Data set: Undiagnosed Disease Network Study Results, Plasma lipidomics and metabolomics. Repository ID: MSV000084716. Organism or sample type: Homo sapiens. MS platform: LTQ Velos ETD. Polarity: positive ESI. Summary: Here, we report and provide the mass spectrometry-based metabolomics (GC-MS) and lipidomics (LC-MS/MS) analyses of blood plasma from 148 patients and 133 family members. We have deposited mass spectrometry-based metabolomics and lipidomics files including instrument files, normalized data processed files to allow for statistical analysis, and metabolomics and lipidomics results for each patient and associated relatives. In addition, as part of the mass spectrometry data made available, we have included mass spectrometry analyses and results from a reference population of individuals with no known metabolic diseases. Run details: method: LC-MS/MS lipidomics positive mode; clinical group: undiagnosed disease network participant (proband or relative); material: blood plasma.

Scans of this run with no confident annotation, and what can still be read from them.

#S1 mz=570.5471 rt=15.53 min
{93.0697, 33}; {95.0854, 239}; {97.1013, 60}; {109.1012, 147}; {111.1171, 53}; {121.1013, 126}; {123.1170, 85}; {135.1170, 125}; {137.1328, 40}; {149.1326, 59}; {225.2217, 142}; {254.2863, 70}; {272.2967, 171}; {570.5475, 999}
By mass alone: 135.1170 C10H15+, 123.1170 C9H15+, 121.1013 C9H13+, 109.1012 C8H13+, 95.0854 C7H11+. No formula scored well. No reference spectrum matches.

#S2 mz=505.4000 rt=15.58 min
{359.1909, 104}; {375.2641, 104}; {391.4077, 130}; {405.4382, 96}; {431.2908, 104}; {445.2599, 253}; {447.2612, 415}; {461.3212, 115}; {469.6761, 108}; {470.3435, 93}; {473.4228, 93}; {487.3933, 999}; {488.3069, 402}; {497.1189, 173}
Ion formula probably C30H53N2O4+. This scan alone may not settle the call.

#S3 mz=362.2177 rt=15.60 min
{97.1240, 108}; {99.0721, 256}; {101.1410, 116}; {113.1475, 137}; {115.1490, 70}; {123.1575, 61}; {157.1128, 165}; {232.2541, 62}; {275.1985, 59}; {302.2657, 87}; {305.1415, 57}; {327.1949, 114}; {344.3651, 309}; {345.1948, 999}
Ion formula probably C17H32NO7+. This scan alone may not settle the call.

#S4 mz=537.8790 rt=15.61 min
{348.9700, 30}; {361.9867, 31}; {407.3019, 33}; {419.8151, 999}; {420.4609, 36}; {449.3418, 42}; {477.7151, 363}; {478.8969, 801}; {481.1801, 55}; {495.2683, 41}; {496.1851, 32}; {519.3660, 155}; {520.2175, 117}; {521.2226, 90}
Likely inorganic or metal-containing ion.

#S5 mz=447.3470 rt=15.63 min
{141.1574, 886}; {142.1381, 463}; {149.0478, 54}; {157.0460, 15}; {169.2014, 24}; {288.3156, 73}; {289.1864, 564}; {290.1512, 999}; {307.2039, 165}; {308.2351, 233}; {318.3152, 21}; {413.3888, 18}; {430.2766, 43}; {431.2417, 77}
Likely formula C28H46O4 ([M+H]+, ion C28H47O4+). Some main peaks are unassigned, so the spectrum may be mixed.

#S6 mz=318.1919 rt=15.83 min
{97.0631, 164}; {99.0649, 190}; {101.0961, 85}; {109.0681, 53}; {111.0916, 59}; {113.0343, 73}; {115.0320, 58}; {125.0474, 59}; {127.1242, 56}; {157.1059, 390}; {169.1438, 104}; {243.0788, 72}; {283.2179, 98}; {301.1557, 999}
Composition C15H28NO6+; not identified further. This scan alone may not settle the call. Some main peaks are unassigned, so the spectrum may be mixed.

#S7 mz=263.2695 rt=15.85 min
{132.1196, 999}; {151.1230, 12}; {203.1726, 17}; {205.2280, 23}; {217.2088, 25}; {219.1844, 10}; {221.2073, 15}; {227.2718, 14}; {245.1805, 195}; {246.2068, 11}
Ion formula probably C14H35N2O2+. This scan alone may not settle the call. Some main peaks are unassigned, so the spectrum may be mixed.

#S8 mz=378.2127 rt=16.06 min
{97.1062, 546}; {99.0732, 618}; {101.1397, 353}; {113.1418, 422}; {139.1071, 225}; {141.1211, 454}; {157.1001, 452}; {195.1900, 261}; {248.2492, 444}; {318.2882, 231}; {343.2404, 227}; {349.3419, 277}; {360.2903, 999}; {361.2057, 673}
Ion formula probably C17H32NO8+. This scan alone may not settle the call. Some main peaks are unassigned, so the spectrum may be mixed.

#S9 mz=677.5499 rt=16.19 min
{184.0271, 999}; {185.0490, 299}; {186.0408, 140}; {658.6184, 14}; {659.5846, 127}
Ion formula probably C37H76N2O6P+. What was isolated is the M+2 isotope of that ion.

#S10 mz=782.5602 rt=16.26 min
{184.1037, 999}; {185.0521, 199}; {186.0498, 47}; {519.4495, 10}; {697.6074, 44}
Ion formula probably C44H79NO8P+. What was isolated is the M+2 isotope of that ion.

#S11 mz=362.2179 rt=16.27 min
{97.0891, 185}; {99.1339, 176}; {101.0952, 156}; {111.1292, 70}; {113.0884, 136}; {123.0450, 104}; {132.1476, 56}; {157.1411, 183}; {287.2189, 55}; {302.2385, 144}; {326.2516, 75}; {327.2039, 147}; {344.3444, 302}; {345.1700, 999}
Ion formula probably C17H32NO7+. This scan alone may not settle the call.

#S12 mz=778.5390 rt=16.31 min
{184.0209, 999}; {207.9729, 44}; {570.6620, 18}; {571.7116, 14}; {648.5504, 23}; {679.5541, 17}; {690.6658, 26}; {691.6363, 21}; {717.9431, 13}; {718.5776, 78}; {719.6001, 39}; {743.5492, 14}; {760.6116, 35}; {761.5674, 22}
Ion formula probably C44H77NO8P+. This scan alone may not settle the call.

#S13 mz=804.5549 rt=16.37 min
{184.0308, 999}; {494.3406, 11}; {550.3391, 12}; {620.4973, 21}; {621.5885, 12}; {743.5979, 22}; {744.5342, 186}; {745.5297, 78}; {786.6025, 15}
Precursor loses C2H4O2 to 744.5342. Likely the lipid PC 38:7 (C46H78NO8P, [M+H]+). This scan alone may not settle the call.

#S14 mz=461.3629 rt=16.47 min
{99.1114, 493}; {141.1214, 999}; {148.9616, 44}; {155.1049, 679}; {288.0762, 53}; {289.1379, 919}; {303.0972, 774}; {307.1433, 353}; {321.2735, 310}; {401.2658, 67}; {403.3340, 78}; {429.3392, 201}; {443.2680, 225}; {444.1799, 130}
Composition C29H49O4+; not identified further. This scan alone may not settle the call. Some main peaks are unassigned, so the spectrum may be mixed.

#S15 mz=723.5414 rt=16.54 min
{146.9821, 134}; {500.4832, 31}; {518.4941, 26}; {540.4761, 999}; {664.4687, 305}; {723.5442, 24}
Precursor loses C3H9N to 664.4687. Tentatively the lipid SM 34:2;O2 (C39H77N2O6P, [M+Na]+).

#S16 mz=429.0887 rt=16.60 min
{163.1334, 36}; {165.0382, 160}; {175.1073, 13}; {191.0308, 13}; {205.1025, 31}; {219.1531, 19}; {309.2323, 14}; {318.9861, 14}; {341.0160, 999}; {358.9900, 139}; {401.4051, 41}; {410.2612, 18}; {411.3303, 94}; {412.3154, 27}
Likely siloxane background ion. This scan alone may not settle the call.

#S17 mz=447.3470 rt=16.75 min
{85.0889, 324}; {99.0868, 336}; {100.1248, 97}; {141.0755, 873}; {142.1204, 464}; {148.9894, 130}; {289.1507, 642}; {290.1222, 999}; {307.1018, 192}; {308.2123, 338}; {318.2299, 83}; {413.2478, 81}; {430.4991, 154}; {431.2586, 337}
Ion formula probably C28H47O4+. This scan alone may not settle the call. Some main peaks are unassigned, so the spectrum may be mixed.

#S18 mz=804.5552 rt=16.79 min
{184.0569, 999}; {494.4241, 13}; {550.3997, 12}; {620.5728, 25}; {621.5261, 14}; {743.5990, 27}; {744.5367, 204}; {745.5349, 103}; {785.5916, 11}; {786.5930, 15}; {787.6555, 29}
Precursor loses C2H4O2 to 744.5367. Ion formula probably C46H79NO8P+. This scan alone may not settle the call.

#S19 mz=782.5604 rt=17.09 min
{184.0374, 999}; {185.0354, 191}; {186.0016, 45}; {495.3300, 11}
Tentatively the lipid PC 36:5 (C44H78NO8P, [M+H]+). What was isolated is the M+2 isotope of that ion.

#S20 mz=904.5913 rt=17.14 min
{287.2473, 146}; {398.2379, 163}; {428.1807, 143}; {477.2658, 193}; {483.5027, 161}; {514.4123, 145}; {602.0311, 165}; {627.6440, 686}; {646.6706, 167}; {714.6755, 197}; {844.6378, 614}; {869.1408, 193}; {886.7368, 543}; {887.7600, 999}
Ion formula probably C47H87NO13P+. Some main peaks are unassigned, so the spectrum may be mixed.

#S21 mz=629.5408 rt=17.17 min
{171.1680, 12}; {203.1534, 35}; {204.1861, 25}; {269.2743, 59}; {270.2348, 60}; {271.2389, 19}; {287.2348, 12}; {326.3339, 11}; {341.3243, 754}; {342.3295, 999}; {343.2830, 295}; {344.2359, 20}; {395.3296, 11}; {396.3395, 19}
Ion formula probably C41H71O4+.

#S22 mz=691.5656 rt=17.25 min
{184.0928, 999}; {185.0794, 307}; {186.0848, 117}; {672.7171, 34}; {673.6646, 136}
Likely inorganic or metal-containing ion. This scan alone may not settle the call.

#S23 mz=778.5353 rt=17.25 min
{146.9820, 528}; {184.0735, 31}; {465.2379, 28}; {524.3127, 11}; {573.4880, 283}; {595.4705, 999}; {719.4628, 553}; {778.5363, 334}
Precursor loses C3H9N to 719.4628. Ion formula probably C42H78NNaO8P+. Class: Glycerophospholipids.

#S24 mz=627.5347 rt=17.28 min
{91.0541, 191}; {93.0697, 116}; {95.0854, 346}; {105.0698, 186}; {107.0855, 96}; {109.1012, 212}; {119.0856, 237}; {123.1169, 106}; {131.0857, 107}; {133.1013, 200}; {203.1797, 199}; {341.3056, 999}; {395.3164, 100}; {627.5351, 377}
Assigned ions: 341.3056 C21H41O3+, 95.0854 C7H11+. Ion formula probably C41H71O4+.

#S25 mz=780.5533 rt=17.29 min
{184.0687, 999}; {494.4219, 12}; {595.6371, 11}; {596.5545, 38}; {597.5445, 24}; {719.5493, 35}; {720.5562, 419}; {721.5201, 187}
Ion formula probably C44H79NO8P+. Some main peaks are unassigned, so the spectrum may be mixed.

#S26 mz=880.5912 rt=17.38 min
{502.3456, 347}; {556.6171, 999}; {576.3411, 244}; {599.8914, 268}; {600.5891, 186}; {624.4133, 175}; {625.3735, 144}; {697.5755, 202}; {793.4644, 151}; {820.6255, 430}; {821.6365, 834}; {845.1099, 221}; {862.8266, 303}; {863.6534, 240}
Ion formula probably C45H87NO13P+.

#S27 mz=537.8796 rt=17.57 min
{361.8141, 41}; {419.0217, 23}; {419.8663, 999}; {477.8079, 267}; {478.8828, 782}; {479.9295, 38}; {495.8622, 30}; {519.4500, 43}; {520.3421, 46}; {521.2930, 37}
Likely inorganic or metal-containing ion.

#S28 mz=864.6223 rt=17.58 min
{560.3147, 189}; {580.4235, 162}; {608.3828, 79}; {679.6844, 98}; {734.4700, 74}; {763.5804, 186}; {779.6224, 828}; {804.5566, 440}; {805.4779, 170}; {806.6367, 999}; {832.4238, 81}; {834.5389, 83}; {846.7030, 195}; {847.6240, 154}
Ion formula probably C46H90NO11S+. This scan alone may not settle the call.

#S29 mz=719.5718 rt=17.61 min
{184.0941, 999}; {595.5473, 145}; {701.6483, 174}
Ion formula probably C39H80N2O7P+. This scan alone may not settle the call.
